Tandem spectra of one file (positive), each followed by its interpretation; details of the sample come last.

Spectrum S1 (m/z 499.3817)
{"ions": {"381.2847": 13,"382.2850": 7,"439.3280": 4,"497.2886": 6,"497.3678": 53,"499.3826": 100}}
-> Ion formula probably C32H51O4+. This scan alone may not settle the call. Retention time: 498 s.

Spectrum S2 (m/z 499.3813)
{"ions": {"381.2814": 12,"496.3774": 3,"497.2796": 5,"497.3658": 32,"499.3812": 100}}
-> Ion formula probably C32H51O4+. This scan alone may not settle the call. Retention time: 496 s.

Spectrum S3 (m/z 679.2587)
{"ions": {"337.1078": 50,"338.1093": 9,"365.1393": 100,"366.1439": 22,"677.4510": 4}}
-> Ranked ion formulas (unconfirmed): C33H43O15+ 0.41. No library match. Retention time: 522 s.

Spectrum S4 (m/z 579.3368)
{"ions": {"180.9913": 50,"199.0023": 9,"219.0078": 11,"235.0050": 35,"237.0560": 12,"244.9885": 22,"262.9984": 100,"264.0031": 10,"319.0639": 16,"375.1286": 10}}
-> Ion formula probably C28H52O10P+. This scan alone may not settle the call. Retention time: 494 s.

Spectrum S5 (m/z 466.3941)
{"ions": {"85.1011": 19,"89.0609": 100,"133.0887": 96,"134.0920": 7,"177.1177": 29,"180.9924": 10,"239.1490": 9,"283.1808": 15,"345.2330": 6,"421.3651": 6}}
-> Small ions: 89.0609 C4H9O2+, 85.1011 C6H13+. Possible markers: 89.0609 (polyethylene glycol unit). Formula: undetermined. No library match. Retention time: 451 s.

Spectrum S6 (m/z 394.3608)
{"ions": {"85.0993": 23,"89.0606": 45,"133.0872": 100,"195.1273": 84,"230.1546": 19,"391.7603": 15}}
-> Small ions: 89.0606 C4H9O2+, 85.0993 C6H13+. Possible markers: 89.0606 (polyethylene glycol unit). Formula: undetermined. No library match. Retention time: 455 s.

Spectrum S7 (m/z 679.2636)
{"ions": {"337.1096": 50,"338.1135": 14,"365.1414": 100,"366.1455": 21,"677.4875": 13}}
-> Ranked ion formulas (unconfirmed): C33H43O15+ 0.20. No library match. Retention time: 489 s.

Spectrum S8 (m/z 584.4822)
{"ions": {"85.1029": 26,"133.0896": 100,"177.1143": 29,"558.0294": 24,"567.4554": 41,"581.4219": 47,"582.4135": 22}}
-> Precursor loses NH3 to 567.4554. Small ions: 85.1029 C6H13+. Formula: undetermined. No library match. Retention time: 484 s.

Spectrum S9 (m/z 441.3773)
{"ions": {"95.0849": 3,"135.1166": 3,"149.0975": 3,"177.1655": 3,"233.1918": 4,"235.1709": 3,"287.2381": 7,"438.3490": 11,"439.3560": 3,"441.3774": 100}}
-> Ion formula probably C30H49O2+. This scan alone may not settle the call. Confidence 0.85. Retention time: 533 s.
Candidates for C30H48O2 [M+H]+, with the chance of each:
12% 11-oxo-alpha-amyrin, CC1CCC2(C)CCC3(C)C(=CC(=O)C4C5(C)CCC(O)C(C)(C)C5CCC43C)C2C1C
10% 11-oxo-beta-amyrin, CC1(C)CCC2(C)CCC3(C)C(=CC(=O)C4C5(C)CCC(O)C(C)(C)C5CCC43C)C2C1
78% something else
Peak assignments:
441.3774 C30H49O2+ precursor
287.2381 C20H31O+ (C10H18O lost)
235.1709 C15H23O2+
233.1918 C16H25O+
177.1655 C13H21+
149.0975 C10H13O+
135.1166 C10H15+
95.0849 C7H11+

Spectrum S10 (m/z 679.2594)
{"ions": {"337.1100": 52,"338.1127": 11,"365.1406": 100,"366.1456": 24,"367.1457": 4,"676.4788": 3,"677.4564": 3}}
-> Ranked ion formulas (unconfirmed): C33H43O15+ 0.34. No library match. Retention time: 506 s.

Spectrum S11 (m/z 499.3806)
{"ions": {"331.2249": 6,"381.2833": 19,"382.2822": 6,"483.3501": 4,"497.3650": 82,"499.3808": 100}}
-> Ion formula probably C30H52NaO4+. This scan alone may not settle the call. Retention time: 502 s.

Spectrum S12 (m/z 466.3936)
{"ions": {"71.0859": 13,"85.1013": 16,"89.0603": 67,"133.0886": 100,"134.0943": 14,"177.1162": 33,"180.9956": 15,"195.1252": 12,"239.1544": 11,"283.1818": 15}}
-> Small ions: 89.0603 C4H9O2+, 85.1013 C6H13+, 71.0859 C5H11+. Possible markers: 89.0603 (polyethylene glycol unit). Formula: undetermined. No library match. Retention time: 450 s.

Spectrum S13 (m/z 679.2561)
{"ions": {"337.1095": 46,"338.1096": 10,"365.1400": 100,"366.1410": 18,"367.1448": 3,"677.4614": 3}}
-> Ranked ion formulas (unconfirmed): C33H43O15+ 0.15. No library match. Retention time: 524 s.

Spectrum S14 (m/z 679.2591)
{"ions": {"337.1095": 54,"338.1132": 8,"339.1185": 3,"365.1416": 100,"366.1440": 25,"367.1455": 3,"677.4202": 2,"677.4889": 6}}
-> Ranked ion formulas (unconfirmed): C33H43O15+ 0.36. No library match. Retention time: 491 s.

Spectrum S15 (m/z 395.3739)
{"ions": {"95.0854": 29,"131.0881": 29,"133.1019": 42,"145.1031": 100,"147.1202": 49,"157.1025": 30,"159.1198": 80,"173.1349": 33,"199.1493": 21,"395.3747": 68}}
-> Formula: undetermined. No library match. Retention time: 468 s.

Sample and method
Organism: Homo sapiens
Mass spectrometer: maXis
Preparation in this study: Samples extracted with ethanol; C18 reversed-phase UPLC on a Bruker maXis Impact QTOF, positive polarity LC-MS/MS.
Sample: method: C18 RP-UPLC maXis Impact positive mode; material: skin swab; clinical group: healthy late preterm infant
